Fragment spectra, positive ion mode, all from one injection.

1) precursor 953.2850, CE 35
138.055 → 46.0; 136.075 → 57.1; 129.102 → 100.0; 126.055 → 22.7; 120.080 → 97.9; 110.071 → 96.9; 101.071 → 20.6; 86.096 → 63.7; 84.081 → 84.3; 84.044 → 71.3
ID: Low-mass fragments fit 138.055 C7H8NO2+, 136.075 C8H10NO+, 129.102 C6H13N2O+, 126.055 C6H8NO2+, 120.080 C8H10N+, 110.071 C5H8N3+, 101.071 C4H9N2O+, 86.096 C5H12N+, 84.081 C5H10N+, 84.044 C4H6NO+. Possible markers: 136.075 (tyrosine immonium), 120.080 (phenylalanine immonium), 110.071 (histidine immonium). RT 7.8 min.

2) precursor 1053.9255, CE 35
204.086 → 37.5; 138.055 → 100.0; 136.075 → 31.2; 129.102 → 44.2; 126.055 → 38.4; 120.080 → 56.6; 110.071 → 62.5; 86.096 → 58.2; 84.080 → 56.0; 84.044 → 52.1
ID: Low-mass fragments fit 138.055 C7H8NO2+, 136.075 C8H10NO+, 129.102 C6H13N2O+, 126.055 C6H8NO2+, 120.080 C8H10N+, 110.071 C5H8N3+, 86.096 C5H12N+, 84.080 C5H10N+, 84.044 C4H6NO+. Possible markers: 136.075 (tyrosine immonium), 120.080 (phenylalanine immonium), 110.071 (histidine immonium). The spectrum may be mixed. RT 7.8 min.

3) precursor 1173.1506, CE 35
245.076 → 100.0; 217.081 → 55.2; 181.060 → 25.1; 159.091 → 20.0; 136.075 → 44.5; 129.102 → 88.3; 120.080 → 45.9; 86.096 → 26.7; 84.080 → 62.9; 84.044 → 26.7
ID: Low-mass fragments fit 159.091 C10H11N2+, 136.075 C8H10NO+, 129.102 C6H13N2O+, 120.080 C8H10N+, 86.096 C5H12N+, 84.080 C5H10N+, 84.044 C4H6NO+. Possible markers: 159.091 (tryptophan immonium), 136.075 (tyrosine immonium), 120.080 (phenylalanine immonium). The spectrum may be mixed. RT 7.8 min.

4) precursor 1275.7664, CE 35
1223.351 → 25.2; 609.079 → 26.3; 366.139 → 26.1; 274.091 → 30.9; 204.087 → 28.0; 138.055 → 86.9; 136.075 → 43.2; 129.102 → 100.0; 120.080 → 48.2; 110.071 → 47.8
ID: Low-mass fragments fit 138.055 C7H8NO2+, 136.075 C8H10NO+, 129.102 C6H13N2O+, 120.080 C8H10N+, 110.071 C5H8N3+. Possible markers: 136.075 (tyrosine immonium), 120.080 (phenylalanine immonium), 110.071 (histidine immonium). RT 7.8 min.

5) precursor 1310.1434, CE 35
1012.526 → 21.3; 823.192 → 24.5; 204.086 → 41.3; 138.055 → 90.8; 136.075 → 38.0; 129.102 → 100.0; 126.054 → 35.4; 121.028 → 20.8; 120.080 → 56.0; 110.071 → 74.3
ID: Low-mass fragments fit 138.055 C7H8NO2+, 136.075 C8H10NO+, 129.102 C6H13N2O+, 126.054 C6H8NO2+, 120.080 C8H10N+, 110.071 C5H8N3+. Possible markers: 136.075 (tyrosine immonium), 120.080 (phenylalanine immonium), 110.071 (histidine immonium). RT 7.9 min.

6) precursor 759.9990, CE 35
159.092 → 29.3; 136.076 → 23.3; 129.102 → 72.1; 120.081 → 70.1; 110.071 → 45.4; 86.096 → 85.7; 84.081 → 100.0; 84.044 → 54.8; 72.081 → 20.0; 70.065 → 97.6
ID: Low-mass fragments fit 159.092 C10H11N2+, 136.076 C8H10NO+, 129.102 C6H13N2O+, 120.081 C8H10N+, 110.071 C5H8N3+, 86.096 C5H12N+, 84.081 C5H10N+, 84.044 C4H6NO+, 72.081 C4H10N+, 70.065 C4H8N+. Possible markers: 159.092 (tryptophan immonium), 136.076 (tyrosine immonium), 120.081 (phenylalanine immonium). The spectrum may be mixed. RT 7.9 min.

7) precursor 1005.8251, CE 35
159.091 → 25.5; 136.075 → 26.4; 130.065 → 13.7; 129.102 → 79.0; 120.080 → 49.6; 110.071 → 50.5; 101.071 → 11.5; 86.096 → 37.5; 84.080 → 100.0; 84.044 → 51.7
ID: Low-mass fragments fit 159.091 C10H11N2+, 136.075 C8H10NO+, 130.065 C9H8N+, 129.102 C6H13N2O+, 120.080 C8H10N+, 110.071 C5H8N3+, 101.071 C4H9N2O+, 86.096 C5H12N+, 84.080 C5H10N+, 84.044 C4H6NO+. Possible markers: 159.091 (tryptophan immonium), 136.075 (tyrosine immonium), 120.080 (phenylalanine immonium). RT 7.9 min.

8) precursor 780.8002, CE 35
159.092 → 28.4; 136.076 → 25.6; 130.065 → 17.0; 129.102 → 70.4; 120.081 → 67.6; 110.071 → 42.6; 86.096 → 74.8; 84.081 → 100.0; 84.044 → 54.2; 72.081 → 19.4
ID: Low-mass fragments fit 159.092 C10H11N2+, 136.076 C8H10NO+, 130.065 C9H8N+, 129.102 C6H13N2O+, 120.081 C8H10N+, 110.071 C5H8N3+, 86.096 C5H12N+, 84.081 C5H10N+, 84.044 C4H6NO+, 72.081 C4H10N+. Possible markers: 159.092 (tryptophan immonium), 136.076 (tyrosine immonium), 130.065 (indole methylene). RT 7.9 min.

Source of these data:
Species: Homo sapiens
Mass spectrometer: Thermo Orbitrap Fusion Lumos Tribrid
Study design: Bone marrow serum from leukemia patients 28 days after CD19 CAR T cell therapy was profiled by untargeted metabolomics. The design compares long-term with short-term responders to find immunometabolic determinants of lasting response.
Material: bone marrow serum
Treatment: CD19 CAR T cell therapy
Method: reversed-phase positive
Clinical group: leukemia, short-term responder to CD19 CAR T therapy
Time: day 28 after CAR T infusion
Dataset: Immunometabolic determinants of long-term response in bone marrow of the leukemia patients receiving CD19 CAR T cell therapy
